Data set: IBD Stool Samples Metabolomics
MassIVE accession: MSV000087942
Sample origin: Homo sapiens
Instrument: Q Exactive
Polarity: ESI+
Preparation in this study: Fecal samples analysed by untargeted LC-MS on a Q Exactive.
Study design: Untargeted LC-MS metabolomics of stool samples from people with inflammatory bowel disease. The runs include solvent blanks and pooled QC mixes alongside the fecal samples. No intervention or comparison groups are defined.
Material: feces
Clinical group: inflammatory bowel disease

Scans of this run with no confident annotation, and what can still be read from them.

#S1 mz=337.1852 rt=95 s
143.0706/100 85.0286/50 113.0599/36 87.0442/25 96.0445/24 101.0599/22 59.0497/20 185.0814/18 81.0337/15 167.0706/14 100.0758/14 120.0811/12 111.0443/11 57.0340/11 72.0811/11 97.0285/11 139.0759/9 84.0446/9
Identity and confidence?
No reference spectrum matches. No confident formula. Fragments with one fitting formula: 167.0706 C9H11O3+, 143.0706 C7H11O3+, 139.0759 C8H11O2+, 120.0811 C8H10N+, 113.0599 C6H9O2+, 111.0443 C6H7O2+, 101.0599 C5H9O2+, 100.0758 C5H10NO+, 97.0285 C5H5O2+, 96.0445 C5H6NO+, 87.0442 C4H7O2+, 85.0286 C4H5O2+, 84.0446 C4H6NO+, 81.0337 C5H5O+, 72.0811 C4H10N+, 59.0497 C3H7O+, 57.0340 C3H5O+.

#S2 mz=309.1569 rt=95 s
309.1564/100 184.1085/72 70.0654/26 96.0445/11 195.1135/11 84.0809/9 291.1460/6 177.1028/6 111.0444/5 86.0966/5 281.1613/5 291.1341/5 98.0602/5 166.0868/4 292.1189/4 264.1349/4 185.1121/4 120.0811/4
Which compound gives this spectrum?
Best ion formula, uncertain: C14H21N4O4+.
Structure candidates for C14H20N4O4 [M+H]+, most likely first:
- O=C1NCC(=O)N2CCCC2C(=O)NCC(=O)N2CCCC12, p=0.16
- O=C1CNC(=O)C2CCCN2C(=O)C2CCCN2C(=O)CN1 (in silico), p=0.08
- other, p=0.76
Annotated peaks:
- 70.0654 C4H8N+
- 84.0809 C5H10N+
- 86.0966 C5H12N+
- 96.0445 C5H6NO+
- 98.0602 C5H8NO+
- 111.0444 C6H7O2+
- 120.0811 C8H10N+
- 166.0868 C9H12NO2+
- 177.1028 C10H13N2O+
- 184.1085 C8H14N3O2+
- 195.1135 C10H15N2O2+
- 264.1349 C13H18N3O3+
- 281.1613 C13H21N4O3+
- 291.1460 C14H19N4O3+
- 309.1564 C14H21N4O4+ precursor

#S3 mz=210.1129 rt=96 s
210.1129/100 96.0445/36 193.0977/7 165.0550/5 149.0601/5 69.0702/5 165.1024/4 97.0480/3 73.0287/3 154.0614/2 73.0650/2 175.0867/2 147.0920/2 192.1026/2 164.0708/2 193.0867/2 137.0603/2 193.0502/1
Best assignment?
Best ion formula, uncertain: C11H16NO3+.
Structure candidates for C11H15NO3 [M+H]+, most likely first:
- 6-(4-oxo-1-pyridinyl)hexanoic acid, O=C(O)CCCCCn1ccc(=O)cc1, p=0.11
- 2-(3-hydroxypyridin-1-ium-1-yl)-4-methylpentanoate, CC(C)CC(C(=O)[O-])[n+]1cccc(O)c1, p=0.09
- other, p=0.80
Annotated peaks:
- 69.0702 C5H9+
- 73.0287 C3H5O2+
- 73.0650 C4H9O+
- 96.0445 C5H6NO+
- 137.0603 C8H9O2+
- 149.0601 C9H9O2+
- 164.0708 C9H10NO2+
- 165.0550 C9H9O3+
- 192.1026 C11H14NO2+
- 193.0867 C11H13O3+
- 210.1129 C11H16NO3+ precursor

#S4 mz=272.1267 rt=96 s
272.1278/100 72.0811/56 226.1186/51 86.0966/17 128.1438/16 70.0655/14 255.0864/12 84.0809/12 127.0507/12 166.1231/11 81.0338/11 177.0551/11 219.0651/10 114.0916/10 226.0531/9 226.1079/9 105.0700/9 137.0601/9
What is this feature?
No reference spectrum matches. No confident formula. Fragments with one fitting formula: 166.1231 C10H16NO+, 137.0601 C8H9O2+, 128.1438 C8H18N+, 114.0916 C6H12NO+, 105.0700 C8H9+, 86.0966 C5H12N+, 84.0809 C5H10N+, 81.0338 C5H5O+, 72.0811 C4H10N+, 70.0655 C4H8N+. Possible markers: 86.0966 (leucine or isoleucine immonium), 84.0809 (lysine or pipecolate immonium), 70.0655 (proline immonium).

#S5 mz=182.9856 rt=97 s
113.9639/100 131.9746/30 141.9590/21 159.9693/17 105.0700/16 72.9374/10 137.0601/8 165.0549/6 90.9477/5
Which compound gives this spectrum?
Reads as inorganic or metal-containing ion.

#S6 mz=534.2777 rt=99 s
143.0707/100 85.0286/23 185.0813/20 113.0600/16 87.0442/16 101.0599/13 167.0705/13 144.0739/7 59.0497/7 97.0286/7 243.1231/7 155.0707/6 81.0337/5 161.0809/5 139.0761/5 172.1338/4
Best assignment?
Best ion formula, uncertain: C21H44NO14+.
Annotated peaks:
- 59.0497 C3H7O+
- 81.0337 C5H5O+
- 85.0286 C4H5O2+
- 87.0442 C4H7O2+
- 97.0286 C5H5O2+
- 101.0599 C5H9O2+
- 113.0600 C6H9O2+
- 139.0761 C8H11O2+
- 143.0707 C7H11O3+
- 155.0707 C8H11O3+
- 161.0809 C7H13O4+
- 167.0705 C9H11O3+
- 172.1338 C9H18NO2+
- 185.0813 C9H13O4+
- 243.1231 C12H19O5+

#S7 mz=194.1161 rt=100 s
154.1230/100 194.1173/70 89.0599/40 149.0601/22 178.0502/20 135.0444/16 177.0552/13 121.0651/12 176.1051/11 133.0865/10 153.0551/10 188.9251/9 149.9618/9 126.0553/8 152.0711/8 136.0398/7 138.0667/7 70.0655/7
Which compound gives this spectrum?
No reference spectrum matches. No confident formula. Mass differences fit H2O to 176.1051. Fragments with one fitting formula: 154.1230 C9H16NO+, 152.0711 C8H10NO2+, 138.0667 C6H8N3O+, 133.0865 C6H13O3+, 126.0553 C6H8NO2+, 121.0651 C8H9O+, 89.0599 C4H9O2+, 70.0655 C4H8N+. Possible markers: 89.0599 (polyethylene glycol unit).

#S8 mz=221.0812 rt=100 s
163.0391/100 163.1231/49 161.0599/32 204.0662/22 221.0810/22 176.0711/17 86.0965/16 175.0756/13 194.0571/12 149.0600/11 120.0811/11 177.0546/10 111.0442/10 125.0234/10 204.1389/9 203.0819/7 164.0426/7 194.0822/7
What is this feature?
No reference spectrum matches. No confident formula. Mass differences fit CH2O2 to 175.0756, C2H4O2 to 161.0599. Fragments with one fitting formula: 125.0234 C6H5O3+, 111.0442 C6H7O2+, 86.0965 C5H12N+. Possible markers: 86.0965 (leucine or isoleucine immonium).
